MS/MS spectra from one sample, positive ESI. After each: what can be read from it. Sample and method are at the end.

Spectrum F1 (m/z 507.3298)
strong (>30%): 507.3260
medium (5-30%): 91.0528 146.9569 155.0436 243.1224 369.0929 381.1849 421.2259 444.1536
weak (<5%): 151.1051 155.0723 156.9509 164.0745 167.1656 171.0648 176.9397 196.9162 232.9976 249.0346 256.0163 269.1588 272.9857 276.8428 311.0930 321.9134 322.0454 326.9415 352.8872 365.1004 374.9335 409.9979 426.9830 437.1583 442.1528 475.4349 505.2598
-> Ion formula probably C27H48NaO7+. Another ion of the same compound would help confirm this. tR 9.6 min.

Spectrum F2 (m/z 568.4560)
strong (>30%): 311.2941 [C20H39O2+] 368.3513 [C23H46NO2+] 568.4550 [precursor]
medium (5-30%): 102.0927 123.1158 [C9H15+] 312.2987 369.3549 370.3608 394.3665 [C25H48NO2+ (loss of C8H14O4)]
weak (<5%): 81.0707 84.0791 85.0842 97.1040 101.0210 128.1069 136.0804 138.0591 313.2990 326.3018 345.0204 365.1763 395.3737 414.9444 451.1789 540.0209
-> C33H62NO6+; most likely C33H61NO6 as [M+H]+. No structure assigned. tR 10.2 min.
Chance of each structure for C33H61NO6 [M+H]+: CCCCCCCCCCCCCCCCCC(=O)OCCN1C(C)(C)CC(OC(=O)CCC(=O)O)CC1(C)C (in silico) (0.21); other (0.79)

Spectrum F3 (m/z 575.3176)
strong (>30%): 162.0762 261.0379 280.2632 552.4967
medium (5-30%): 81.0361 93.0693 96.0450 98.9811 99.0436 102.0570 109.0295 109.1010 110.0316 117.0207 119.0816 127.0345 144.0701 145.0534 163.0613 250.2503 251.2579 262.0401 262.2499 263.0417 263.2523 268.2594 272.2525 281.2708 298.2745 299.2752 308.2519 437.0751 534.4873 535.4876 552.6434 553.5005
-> By mass alone: 109.1010 C8H13+, 109.0295 C6H5O2+, 96.0450 C5H6NO+, 93.0693 C7H9+. tR 10.4 min.

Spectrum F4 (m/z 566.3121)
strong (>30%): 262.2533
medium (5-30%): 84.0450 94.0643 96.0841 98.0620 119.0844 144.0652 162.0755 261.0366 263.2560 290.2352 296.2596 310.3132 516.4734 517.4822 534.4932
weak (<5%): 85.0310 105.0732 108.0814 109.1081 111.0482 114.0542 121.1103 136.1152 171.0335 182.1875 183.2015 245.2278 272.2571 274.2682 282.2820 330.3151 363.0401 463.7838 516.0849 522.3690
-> By mass alone: 144.0652 C6H10NO3+, 84.0450 C4H6NO+. tR 10.8 min.

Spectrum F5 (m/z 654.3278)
strong (>30%): 581.2418 [C19H38N6NaO13+ (loss of C4H11N)] 582.2438 637.3024 [C23H46N6NaO13+ (loss of NH3)] 638.3035
medium (5-30%): 85.0310 115.0842 117.9582 126.0547 [C6H8NO2+] 127.0344 131.0845 [C10H11+] 133.1024 147.1190 151.0156 162.1393 163.0191 199.0731 337.0255 393.0881 [C10H18N4NaO11+] 413.0399 449.1409 [C15H26N2NaO12+] 469.1196 525.1827 526.1786 581.1736 583.2561 [C19H40N6NaO13+ (loss of C4H9N)] 600.9682 638.3830 639.4547 642.0506
weak (<5%): 193.0236 345.8296 407.8946 416.0061 527.1769 585.5919 604.3313
-> Ion formula probably C23H49N7NaO13+. Another ion of the same compound would help confirm this. tR 11.0 min.

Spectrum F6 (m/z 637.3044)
strong (>30%): 337.0239 393.0872 [C15H23O8P2+] 525.1796 [C25H35O8P2+ (loss of C8H16)] 581.2424 [C29H43O8P2+ (loss of C4H8)] 582.2449
medium (5-30%): 147.1179 [C11H15+] 239.0470 [C11H12O4P+] 338.0280 394.0904 469.1144 [C21H27O8P2+ (loss of C12H24)] 526.1846 583.2521 637.3051 [precursor]
weak (<5%): 260.9922 295.1118 470.1208
-> Ion formula probably C33H51O8P2+. tR 11.0 min.

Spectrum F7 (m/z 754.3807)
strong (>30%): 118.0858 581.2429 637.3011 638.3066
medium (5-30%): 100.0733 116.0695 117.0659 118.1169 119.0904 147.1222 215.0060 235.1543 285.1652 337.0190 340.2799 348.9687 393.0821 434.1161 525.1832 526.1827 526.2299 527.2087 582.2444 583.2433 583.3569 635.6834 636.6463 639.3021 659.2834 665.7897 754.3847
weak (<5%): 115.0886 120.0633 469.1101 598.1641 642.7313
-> By mass alone: 118.0858 C5H12NO2+, 116.0695 C5H10NO2+. tR 11.0 min.

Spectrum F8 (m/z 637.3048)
strong (>30%): 637.3032 [precursor]
medium (5-30%): 271.1996 449.1484 [C19H31O8P2+ (loss of C14H20)] 450.1529 581.2441 [C29H43O8P2+ (loss of C4H8)]
weak (<5%): 104.0707 119.0838 141.0728 147.1151 151.0121 159.0779 163.1384 213.0677 [C10H14O3P+] 227.0837 [C11H16O3P+] 231.0783 [C10H16O4P+] 239.0453 253.1980 254.1942 257.0582 269.1325 [C21H17+] 273.0084 284.1285 295.1096 [C15H20O4P+] 342.3552 351.1655 369.1816 [C19H30O5P+] 393.0858 [C15H23O8P2+] 400.0817 449.2422 450.2711 451.1485 525.1809 [C25H35O8P2+ (loss of C8H16)] 582.2476 583.2423 585.3176 585.5486
-> Ion formula probably C33H51O8P2+. tR 11.7 min.
Chance of each structure for C33H50O8P2 [M+H]+: CC(C)(C)c1ccc(OP2(=O)OCC3(CO2)COP(=O)(Oc2ccc(C(C)(C)C)cc2C(C)(C)C)OC3)c(C(C)(C)C)c1 (0.39); CCCCc1ccc(OP2(=O)OCC3(COP(=O)(Oc4ccc(C(C)CC)cc4CCCC)OC3)CO2)c(C(C)CC)c1 (0.03); other (0.58)

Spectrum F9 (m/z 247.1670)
strong (>30%): 124.0870 [C6H10N3+ (loss of C6H9N3)] 148.0853
medium (5-30%): 94.0637 107.0614 [C6H7N2+ (loss of C6H12N4)] 108.0845 119.0599 [C7H7N2+ (loss of C5H12N4)] 121.0752 [C7H9N2+ (loss of C5H10N4)] 124.1112 [C8H14N+ (loss of C4H5N5)] 125.0865 140.0568 148.1136 149.0831 [C7H9N4+ (loss of C5H10N2)] 149.1009 150.1387 162.0836 164.0820 165.1141 [C8H13N4+ (loss of C4H6N2)] 181.0361 189.1152 203.1306 204.1578 207.1288 221.1396 234.0761 245.1369
weak (<5%): 162.1064 166.0951 189.0744
-> Ion formula probably C12H19N6+. This scan alone may not settle the call. tR 12.2 min.

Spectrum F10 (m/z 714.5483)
strong (>30%): 262.2531 [C18H32N+]
medium (5-30%): 233.2259 [C17H29+] 245.2274 [C18H29+] 250.2528 [C17H32N+] 263.2561 280.2635 [C18H34NO+] 504.4793 [C33H62NO2+] 516.4769 [C34H62NO2+ (loss of C6H14O7)] 517.4811 [C31H65O5+ (loss of C9H11NO4)] 534.4848 [C34H64NO3+ (loss of C6H12O6)] 535.4885 575.5048 [C37H67O4+ (loss of C3H9NO5)] 696.5360 [C40H74NO8+ (loss of H2O)]
weak (<5%): 91.0546 95.0836 105.0711 107.0847 108.0928 119.0903 128.1034 133.1038 135.1137 151.1481 191.1800 237.2250 251.2557 264.2621 265.0835 272.2598 281.2656 314.2711 504.5269 505.4860 518.4883 519.4951 576.5053
-> Tentatively the lipid HexCer 34:2;O3 (C40H75NO9, [M+H]+). tR 12.5 min.

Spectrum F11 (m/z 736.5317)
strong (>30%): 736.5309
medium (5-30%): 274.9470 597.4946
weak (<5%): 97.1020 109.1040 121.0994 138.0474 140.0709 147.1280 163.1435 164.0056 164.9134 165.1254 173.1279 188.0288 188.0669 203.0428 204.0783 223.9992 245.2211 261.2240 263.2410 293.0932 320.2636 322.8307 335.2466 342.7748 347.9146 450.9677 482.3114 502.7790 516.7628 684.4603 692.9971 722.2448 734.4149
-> Ion formula probably C40H75NNaO9+. Another ion of the same compound would help confirm this. tR 12.6 min.

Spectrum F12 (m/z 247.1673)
strong (>30%): 124.0865 [C6H10N3+ (loss of C6H9N3)]
medium (5-30%): 107.0625 108.0659 119.0600 [C7H7N2+ (loss of C5H12N4)] 124.1192 125.0932 126.0615 133.0818 134.0952 138.0521 148.0877 [C8H10N3+ (loss of C4H9N3)] 149.0873 150.0632 151.0879 156.9582 165.1129 [C8H13N4+ (loss of C4H6N2)] 166.0900 166.1259 188.1133 205.1306 232.1485 245.1528
-> Composition C12H19N6+; not identified further. This scan alone may not settle the call. tR 12.7 min.

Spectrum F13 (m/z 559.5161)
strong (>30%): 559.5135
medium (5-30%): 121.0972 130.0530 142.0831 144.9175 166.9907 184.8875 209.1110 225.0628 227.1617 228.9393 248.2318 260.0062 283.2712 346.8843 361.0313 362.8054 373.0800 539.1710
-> Ion formula probably C34H68N2NaO2+. Another ion of the same compound would help confirm this. tR 12.7 min.

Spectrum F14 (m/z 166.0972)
strong (>30%): 124.0859 [C6H10N3+ (loss of C2H2O)]
medium (5-30%): 82.0938 83.0608 [C4H7N2+ (loss of C4H5NO)] 92.0549 103.0534 105.0691 107.0564 109.0350 119.0556 120.0805 123.0546 [C6H7N2O+ (loss of C2H5N)] 123.0701 123.0926 [C7H11N2+ (loss of HNCO)] 123.1098 125.0806 126.0704 139.0726 148.0846 148.1185 150.0608 151.1271
-> Ion formula probably C8H12N3O+. tR 13.7 min.
Chance of each structure for C8H11N3O [M+H]+: CC(=O)Nc1nc(N)ccc1C (in silico) (0.08); CC(=O)Nc1cc(C)cc(N)n1 (in silico) (0.04); other (0.88)

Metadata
Organism: Solanum tuberosum
Acquired on: maXis Impact
Sample: strain: Mountain Rose; material: potato tuber; flesh color: Red; treatment: Steamed; method: C18 reversed-phase, positive polarity, maXis Impact
Project: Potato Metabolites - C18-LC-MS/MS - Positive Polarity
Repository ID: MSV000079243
